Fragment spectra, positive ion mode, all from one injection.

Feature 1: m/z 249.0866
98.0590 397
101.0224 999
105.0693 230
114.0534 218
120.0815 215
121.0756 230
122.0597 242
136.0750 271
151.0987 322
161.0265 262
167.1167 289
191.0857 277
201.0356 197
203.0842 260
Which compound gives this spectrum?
Ranked ion formulas (unconfirmed): C12H13N2O4+ (score 0.59, explains 72%); C9H17N2O4S+ (score 0.09, explains 87%). The first would be C12H12N2O4 as [M+H]+. Assuming C12H13N2O4+: peaks explained: 136.0750 C8H10NO+, 122.0597 C7H8NO+, 121.0756 C7H9N2+, 120.0815 C8H10N+, 114.0534 C5H8NO2+, 105.0693 C8H9+, 101.0224 C4H5O3+, 98.0590 C5H8NO+. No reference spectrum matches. Retention 2.3 min.

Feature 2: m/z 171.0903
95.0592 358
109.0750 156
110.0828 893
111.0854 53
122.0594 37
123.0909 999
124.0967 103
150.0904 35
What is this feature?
Ion formula probably C11H11N2+. Another ion of the same compound would help confirm this. Retention 2.0 min.

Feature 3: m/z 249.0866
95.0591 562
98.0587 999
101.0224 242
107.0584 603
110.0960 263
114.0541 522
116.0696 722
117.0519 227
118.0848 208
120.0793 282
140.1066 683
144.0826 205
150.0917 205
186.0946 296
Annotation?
By mass alone: 118.0848 C5H12NO2+, 116.0696 C5H10NO2+. Ranked ion formulas (unconfirmed): C9H17N2O4S+ (score 0.15, explains 88%). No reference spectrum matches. Retention 1.9 min.

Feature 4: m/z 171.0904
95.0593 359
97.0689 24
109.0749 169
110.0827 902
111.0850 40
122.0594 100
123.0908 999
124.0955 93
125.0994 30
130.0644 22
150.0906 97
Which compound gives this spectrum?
Ion formula probably C11H11N2+. Another ion of the same compound would help confirm this. Retention 1.7 min.

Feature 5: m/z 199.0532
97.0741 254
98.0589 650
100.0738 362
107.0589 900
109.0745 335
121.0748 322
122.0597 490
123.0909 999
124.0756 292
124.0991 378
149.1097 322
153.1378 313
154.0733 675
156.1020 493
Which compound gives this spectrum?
Ranked ion formulas (unconfirmed): C8H11N2O2S+ (score 0.31, explains 69%). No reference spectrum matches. Retention 2.0 min.

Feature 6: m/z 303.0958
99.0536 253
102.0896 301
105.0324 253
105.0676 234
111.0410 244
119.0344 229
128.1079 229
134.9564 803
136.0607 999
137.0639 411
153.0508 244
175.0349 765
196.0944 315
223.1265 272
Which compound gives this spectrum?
By mass alone: 128.1079 C7H14NO+. No confident formula. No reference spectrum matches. Retention 1.6 min.

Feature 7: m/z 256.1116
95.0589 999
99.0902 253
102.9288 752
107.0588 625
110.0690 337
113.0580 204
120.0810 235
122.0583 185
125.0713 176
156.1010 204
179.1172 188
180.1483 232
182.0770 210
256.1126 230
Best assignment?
By mass alone: 99.0902 C5H11N2+. No confident formula. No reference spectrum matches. Retention 2.0 min.

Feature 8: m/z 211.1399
95.0587 44 (C5H7N2+)
121.0753 105 (C7H9N2+ (loss of C4H10O2))
122.0822 59
123.0906 64 (C7H11N2+ (loss of C4H8O2))
135.0906 67 (C8H11N2+ (loss of C3H8O2))
136.0986 369
137.0710 28
137.1018 32
151.1223 999 (C9H15N2+ (loss of C2H4O2))
152.1254 88
161.0706 32
165.1022 107 (C9H13N2O+ (loss of C2H6O))
165.1379 31
193.1335 159 (C11H17N2O+ (loss of H2O))
Best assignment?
C11H19N2O2+; most likely C11H18N2O2 as [M+H]+. No structure assigned. Retention 2.1 min.

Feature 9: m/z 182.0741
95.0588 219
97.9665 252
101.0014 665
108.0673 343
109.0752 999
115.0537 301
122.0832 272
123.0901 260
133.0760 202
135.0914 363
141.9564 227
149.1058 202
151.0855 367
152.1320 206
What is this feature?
No confident formula. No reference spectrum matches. Retention 1.6 min.

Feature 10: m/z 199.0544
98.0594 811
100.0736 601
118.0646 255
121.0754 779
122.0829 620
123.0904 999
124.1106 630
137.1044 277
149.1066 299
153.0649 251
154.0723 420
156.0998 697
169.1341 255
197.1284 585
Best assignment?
No confident formula. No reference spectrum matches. Retention 2.3 min.

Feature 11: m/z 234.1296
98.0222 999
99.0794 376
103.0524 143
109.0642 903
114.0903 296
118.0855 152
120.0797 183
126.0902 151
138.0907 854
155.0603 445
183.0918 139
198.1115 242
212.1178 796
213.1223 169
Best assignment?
Ranked ion formulas (unconfirmed): C10H20NO5+ (score 0.12, explains 75%). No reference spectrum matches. Retention 2.0 min.

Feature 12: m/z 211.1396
95.0593 66 (C5H7N2+)
121.0753 69 (C7H9N2+ (loss of C4H10O2))
122.0829 55
123.0894 67 (C7H11N2+ (loss of C4H8O2))
133.0750 65
135.0908 163 (C8H11N2+ (loss of C3H8O2))
136.0986 463
151.1226 999 (C9H15N2+ (loss of C2H4O2))
152.1258 119
161.0714 79
163.0865 120 (C9H11N2O+ (loss of C2H8O))
164.0933 112
165.1008 75 (C9H13N2O+ (loss of C2H6O))
193.1346 112 (C11H17N2O+ (loss of H2O))
Best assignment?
C11H19N2O2+; most likely C11H18N2O2 as [M+H]+. No structure assigned. Retention 2.0 min.

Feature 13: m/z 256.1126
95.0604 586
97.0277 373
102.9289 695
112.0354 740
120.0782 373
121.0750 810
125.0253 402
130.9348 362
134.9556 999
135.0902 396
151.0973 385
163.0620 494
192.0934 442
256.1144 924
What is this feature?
By mass alone: 95.0604 C5H7N2+. No confident formula. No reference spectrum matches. Retention 2.3 min.

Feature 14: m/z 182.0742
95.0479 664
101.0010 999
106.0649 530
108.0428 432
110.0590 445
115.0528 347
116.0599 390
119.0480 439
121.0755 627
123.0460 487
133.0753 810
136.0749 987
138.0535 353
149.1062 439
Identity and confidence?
No confident formula. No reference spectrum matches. Retention 1.8 min.

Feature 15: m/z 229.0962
108.0669 48
109.0742 27
121.0751 999 (C7H9N2+)
122.0808 129
135.0910 79
150.0785 52
163.0866 49 (C9H11N2O+ (loss of C4H2O))
168.0894 25
169.0793 369
170.0819 31
183.0941 21
211.0898 161
212.0932 21
229.1001 58
Annotation?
Ion formula probably C13H13N2O2+. Retention 1.8 min.

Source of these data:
Organism: Photorhabdus or Xenorhabdus
Instrument: impact
Preparation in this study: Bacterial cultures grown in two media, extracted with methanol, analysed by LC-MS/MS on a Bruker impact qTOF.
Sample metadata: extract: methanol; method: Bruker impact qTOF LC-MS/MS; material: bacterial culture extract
Dataset: PhotoXeno Thai screen
Tags: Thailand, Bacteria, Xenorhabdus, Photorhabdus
